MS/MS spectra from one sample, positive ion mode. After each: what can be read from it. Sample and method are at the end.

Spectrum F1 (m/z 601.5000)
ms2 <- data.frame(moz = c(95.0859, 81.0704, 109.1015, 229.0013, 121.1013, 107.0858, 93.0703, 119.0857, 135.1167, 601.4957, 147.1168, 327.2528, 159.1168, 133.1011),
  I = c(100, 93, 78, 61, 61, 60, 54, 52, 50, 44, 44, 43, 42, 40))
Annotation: By mass alone: 119.0857 C9H11+, 109.1015 C8H13+, 107.0858 C8H11+, 95.0859 C7H11+, 93.0703 C7H9+, 81.0704 C6H9+. RT 6.1 min.

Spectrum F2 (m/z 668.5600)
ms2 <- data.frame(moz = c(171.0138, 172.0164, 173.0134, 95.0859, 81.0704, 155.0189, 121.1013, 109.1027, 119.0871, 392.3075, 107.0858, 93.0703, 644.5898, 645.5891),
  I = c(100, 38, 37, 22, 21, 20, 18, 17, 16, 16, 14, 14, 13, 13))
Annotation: By mass alone: 107.0858 C8H11+, 95.0859 C7H11+, 93.0703 C7H9+, 81.0704 C6H9+. RT 6.3 min.

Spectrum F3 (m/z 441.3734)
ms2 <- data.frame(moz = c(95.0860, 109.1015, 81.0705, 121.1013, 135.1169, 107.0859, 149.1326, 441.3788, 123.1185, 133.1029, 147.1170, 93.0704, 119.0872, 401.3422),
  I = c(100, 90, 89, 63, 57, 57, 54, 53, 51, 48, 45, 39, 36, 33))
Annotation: Ranked ion formulas (unconfirmed): C30H49O2+ 0.88. Under C30H49O2+: assigned ions: 401.3422 C27H45O2+, 149.1326 C11H17+, 109.1015 C8H13+, 107.0859 C8H11+, 95.0860 C7H11+, 93.0704 C7H9+, 81.0705 C6H9+. RT 6.2 min.

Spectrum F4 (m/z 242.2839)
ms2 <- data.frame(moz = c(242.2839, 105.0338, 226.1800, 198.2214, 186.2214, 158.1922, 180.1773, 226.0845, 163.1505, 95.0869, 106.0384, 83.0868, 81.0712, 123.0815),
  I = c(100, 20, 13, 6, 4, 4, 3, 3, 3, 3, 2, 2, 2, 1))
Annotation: Tentative composition C16H36N+. This spectrum alone may not be enough to confirm it. RT 6.2 min.

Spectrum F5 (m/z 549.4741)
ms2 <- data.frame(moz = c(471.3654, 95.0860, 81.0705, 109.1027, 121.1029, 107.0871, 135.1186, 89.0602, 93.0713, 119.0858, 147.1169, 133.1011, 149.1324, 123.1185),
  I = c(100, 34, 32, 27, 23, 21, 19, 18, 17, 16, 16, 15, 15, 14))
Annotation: By mass alone: 149.1324 C11H17+, 119.0858 C9H11+, 95.0860 C7H11+, 89.0602 C4H9O2+, 81.0705 C6H9+. RT 6.1 min.

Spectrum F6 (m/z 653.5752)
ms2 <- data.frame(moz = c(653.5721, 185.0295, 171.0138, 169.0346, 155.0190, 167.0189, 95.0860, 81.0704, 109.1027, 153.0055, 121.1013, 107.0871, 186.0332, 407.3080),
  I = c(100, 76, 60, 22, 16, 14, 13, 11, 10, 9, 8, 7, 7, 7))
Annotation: By mass alone: 95.0860 C7H11+, 81.0704 C6H9+. RT 6.2 min.

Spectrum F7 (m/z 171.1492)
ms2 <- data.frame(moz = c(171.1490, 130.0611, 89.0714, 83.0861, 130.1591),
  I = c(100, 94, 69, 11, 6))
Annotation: C9H19N2O+; most likely C9H18N2O as [M+H]+. No structure assigned. RT 6.2 min.

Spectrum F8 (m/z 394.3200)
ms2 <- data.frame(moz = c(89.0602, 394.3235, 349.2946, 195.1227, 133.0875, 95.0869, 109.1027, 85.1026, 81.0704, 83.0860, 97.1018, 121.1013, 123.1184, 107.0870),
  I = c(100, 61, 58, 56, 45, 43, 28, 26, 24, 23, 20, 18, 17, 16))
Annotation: By mass alone: 97.1018 C7H13+, 89.0602 C4H9O2+, 83.0860 C6H11+, 81.0704 C6H9+. RT 6.1 min.

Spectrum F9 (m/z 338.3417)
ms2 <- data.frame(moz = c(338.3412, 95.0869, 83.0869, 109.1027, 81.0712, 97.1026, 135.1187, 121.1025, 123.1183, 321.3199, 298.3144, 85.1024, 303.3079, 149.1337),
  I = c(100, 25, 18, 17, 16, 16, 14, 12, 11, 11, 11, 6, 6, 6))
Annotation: Composition C22H44NO+; not identified further. A better scan would help confirm this. RT 6.2 min.

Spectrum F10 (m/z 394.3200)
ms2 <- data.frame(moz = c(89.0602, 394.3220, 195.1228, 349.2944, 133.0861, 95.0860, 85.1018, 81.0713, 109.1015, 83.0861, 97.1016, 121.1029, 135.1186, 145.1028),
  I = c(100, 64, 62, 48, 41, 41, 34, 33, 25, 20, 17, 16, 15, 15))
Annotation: By mass alone: 109.1015 C8H13+, 97.1016 C7H13+, 95.0860 C7H11+, 89.0602 C4H9O2+, 85.1018 C6H13+, 83.0861 C6H11+. RT 6.2 min.

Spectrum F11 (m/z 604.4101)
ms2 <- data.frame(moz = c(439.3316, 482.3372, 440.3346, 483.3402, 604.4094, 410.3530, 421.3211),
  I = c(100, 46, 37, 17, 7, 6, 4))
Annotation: Ranked ion formulas (unconfirmed): C37H54N3O4+ 0.44. RT 6.0 min.

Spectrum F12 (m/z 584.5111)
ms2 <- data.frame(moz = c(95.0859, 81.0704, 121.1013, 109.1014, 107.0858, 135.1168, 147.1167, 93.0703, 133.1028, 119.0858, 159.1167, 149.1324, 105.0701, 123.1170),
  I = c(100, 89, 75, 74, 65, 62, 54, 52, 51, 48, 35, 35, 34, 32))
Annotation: By mass alone: 149.1324 C11H17+, 123.1170 C9H15+, 119.0858 C9H11+, 109.1014 C8H13+, 107.0858 C8H11+, 105.0701 C8H9+, 95.0859 C7H11+, 93.0703 C7H9+, 81.0704 C6H9+. RT 6.3 min.

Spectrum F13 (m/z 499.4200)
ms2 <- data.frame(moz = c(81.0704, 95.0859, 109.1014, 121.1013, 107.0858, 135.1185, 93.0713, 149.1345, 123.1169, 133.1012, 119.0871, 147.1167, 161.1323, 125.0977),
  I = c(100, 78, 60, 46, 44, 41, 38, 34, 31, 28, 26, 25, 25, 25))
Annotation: Ranked ion formulas (unconfirmed): C27H55N4O4+ 0.11. By mass alone: 161.1323 C12H17+, 123.1169 C9H15+, 109.1014 C8H13+, 107.0858 C8H11+, 95.0859 C7H11+, 81.0704 C6H9+. RT 6.0 min.

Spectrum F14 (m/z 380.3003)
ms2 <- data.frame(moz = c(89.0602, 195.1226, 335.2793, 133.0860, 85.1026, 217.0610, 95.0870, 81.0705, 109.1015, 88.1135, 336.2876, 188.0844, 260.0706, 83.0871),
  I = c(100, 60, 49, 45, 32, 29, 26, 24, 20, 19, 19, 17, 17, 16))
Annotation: C19H42NO6+; most likely C19H38O6 as [M+NH4]+. No structure assigned. A better scan would help confirm this. (p = 0.91). RT 6.3 min.
Ranked candidates for C19H38O6 [M+NH4]+: CCCCCCCCCCOCCOCCOCCOCCOC=O (in silico): 17%; other: 83%
Peaks: 335.2793 C18H39O5+ (CH3NO lost); 195.1226 C8H19O5+ (C11H23NO lost); 109.1015 C8H13+; 89.0602 C4H9O2+; 81.0705 C6H9+

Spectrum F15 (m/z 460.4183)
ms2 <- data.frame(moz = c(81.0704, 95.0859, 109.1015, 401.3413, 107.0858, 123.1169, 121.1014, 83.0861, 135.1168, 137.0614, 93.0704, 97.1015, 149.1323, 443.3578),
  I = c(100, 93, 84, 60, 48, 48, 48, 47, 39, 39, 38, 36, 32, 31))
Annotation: By mass alone: 149.1323 C11H17+, 123.1169 C9H15+, 109.1015 C8H13+, 107.0858 C8H11+, 97.1015 C7H13+, 95.0859 C7H11+, 93.0704 C7H9+, 83.0861 C6H11+, 81.0704 C6H9+. RT 6.1 min.

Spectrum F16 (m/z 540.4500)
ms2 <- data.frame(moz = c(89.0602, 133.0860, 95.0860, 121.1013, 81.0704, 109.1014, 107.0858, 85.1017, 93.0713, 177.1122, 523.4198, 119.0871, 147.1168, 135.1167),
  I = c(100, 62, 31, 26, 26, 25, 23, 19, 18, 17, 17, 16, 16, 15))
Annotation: By mass alone: 109.1014 C8H13+, 107.0858 C8H11+, 95.0860 C7H11+, 89.0602 C4H9O2+, 85.1017 C6H13+, 81.0704 C6H9+. RT 6.0 min.

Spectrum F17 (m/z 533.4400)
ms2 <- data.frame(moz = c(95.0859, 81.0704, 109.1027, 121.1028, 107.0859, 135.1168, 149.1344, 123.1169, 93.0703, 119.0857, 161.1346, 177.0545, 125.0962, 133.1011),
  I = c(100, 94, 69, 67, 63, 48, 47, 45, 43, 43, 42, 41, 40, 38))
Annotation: By mass alone: 123.1169 C9H15+, 119.0857 C9H11+, 107.0859 C8H11+, 95.0859 C7H11+, 93.0703 C7H9+, 81.0704 C6H9+. RT 6.0 min.

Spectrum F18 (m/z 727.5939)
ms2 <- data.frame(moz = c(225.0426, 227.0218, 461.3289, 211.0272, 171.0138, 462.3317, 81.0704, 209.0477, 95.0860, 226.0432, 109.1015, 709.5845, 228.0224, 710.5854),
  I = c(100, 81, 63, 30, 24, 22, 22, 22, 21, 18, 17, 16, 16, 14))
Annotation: Mass differences fit H2O to 709.5845. By mass alone: 109.1015 C8H13+, 95.0860 C7H11+, 81.0704 C6H9+. RT 6.3 min.

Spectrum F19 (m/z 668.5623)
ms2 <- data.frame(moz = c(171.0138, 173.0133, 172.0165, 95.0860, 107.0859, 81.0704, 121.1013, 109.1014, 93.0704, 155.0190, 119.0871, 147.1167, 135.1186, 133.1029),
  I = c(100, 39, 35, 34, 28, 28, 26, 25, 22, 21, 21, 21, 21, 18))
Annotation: By mass alone: 109.1014 C8H13+, 107.0859 C8H11+, 95.0860 C7H11+, 93.0704 C7H9+, 81.0704 C6H9+. RT 6.2 min.

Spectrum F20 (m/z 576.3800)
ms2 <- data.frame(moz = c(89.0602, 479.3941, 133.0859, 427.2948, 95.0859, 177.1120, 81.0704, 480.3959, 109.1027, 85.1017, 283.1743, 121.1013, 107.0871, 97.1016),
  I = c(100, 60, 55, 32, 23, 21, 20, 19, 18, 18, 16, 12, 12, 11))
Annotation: By mass alone: 97.1016 C7H13+, 95.0859 C7H11+, 89.0602 C4H9O2+, 85.1017 C6H13+, 81.0704 C6H9+. RT 5.9 min.

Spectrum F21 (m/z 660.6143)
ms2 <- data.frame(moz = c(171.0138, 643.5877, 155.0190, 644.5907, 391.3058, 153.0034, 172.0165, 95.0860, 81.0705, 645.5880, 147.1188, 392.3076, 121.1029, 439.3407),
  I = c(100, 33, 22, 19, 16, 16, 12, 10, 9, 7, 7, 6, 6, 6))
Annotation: Mass differences fit NH3 to 643.5877. By mass alone: 95.0860 C7H11+, 81.0705 C6H9+. RT 6.2 min.

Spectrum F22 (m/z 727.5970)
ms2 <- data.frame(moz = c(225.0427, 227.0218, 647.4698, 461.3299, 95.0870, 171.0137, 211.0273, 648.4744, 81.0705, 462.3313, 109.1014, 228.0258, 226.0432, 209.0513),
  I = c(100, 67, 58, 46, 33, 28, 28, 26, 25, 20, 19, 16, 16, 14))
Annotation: By mass alone: 109.1014 C8H13+, 81.0705 C6H9+. RT 6.2 min.

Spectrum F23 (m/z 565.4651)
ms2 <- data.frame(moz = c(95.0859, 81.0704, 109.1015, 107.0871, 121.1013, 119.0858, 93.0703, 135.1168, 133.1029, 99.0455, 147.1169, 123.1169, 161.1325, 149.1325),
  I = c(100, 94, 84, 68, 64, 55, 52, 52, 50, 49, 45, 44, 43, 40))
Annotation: Tentative composition C38H61O3+. This spectrum alone may not be enough to confirm it. (p = 0.61). RT 6.0 min.
Peaks: 161.1325 C12H17+; 149.1325 C11H17+; 123.1169 C9H15+; 119.0858 C9H11+; 109.1015 C8H13+; 95.0859 C7H11+; 93.0703 C7H9+; 81.0704 C6H9+

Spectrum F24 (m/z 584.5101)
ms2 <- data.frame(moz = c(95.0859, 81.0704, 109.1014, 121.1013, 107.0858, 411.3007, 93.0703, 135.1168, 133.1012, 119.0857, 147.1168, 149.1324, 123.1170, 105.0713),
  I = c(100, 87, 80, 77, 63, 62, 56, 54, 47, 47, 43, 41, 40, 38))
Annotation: By mass alone: 149.1324 C11H17+, 123.1170 C9H15+, 119.0857 C9H11+, 109.1014 C8H13+, 107.0858 C8H11+, 95.0859 C7H11+, 93.0703 C7H9+, 81.0704 C6H9+. RT 6.2 min.

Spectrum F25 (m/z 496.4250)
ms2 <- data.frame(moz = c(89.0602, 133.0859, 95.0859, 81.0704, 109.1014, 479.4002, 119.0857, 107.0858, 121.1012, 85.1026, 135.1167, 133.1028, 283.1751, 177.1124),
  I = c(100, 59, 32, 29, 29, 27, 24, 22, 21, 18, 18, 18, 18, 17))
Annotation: Mass differences fit NH3 to 479.4002. By mass alone: 119.0857 C9H11+, 109.1014 C8H13+, 107.0858 C8H11+, 95.0859 C7H11+, 89.0602 C4H9O2+, 81.0704 C6H9+. RT 6.0 min.

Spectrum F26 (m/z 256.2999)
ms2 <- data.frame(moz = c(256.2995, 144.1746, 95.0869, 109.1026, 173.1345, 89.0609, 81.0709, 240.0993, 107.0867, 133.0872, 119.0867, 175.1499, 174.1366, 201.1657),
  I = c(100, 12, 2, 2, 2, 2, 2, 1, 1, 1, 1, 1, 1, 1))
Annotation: Composition C17H38N+; not identified further. A better scan would help confirm this. (p = 0.92). RT 6.1 min.
Peaks: 256.2995 C17H38N+ precursor; 144.1746 C9H22N+ (C8H16 lost)

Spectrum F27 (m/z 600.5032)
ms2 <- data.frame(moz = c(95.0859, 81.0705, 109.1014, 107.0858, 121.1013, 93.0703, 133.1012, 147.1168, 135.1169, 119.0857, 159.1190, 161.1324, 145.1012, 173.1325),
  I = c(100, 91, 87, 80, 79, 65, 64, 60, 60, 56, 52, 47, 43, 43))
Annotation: By mass alone: 173.1325 C13H17+, 161.1324 C12H17+, 119.0857 C9H11+, 109.1014 C8H13+, 107.0858 C8H11+, 95.0859 C7H11+, 93.0703 C7H9+, 81.0705 C6H9+. RT 6.0 min.

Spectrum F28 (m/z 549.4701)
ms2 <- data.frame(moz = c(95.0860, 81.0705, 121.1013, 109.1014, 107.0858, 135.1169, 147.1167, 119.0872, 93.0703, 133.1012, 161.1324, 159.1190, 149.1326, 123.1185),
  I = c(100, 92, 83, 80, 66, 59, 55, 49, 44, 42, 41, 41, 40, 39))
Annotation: Ranked ion formulas (unconfirmed): C35H65O2S+ 0.71. Under C35H65O2S+: assigned ions: 161.1324 C12H17+, 149.1326 C11H17+, 109.1014 C8H13+, 107.0858 C8H11+, 95.0860 C7H11+, 93.0703 C7H9+, 81.0705 C6H9+. RT 6.0 min.

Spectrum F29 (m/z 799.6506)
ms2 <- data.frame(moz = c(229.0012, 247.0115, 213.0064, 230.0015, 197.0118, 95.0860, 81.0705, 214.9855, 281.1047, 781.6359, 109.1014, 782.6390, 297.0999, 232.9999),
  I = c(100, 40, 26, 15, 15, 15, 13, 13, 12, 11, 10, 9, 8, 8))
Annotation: By mass alone: 109.1014 C8H13+, 95.0860 C7H11+, 81.0705 C6H9+. RT 6.3 min.

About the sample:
Source given for the study: Homo sapiens
Mass spectrometer: Q Exactive
Preparation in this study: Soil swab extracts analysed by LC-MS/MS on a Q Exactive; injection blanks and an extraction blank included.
Treatment: corpse decomposition
Time: 10 days since placement
Health: post rupture
Material: soil beneath corpse left hip
Setting: pine forest
Project: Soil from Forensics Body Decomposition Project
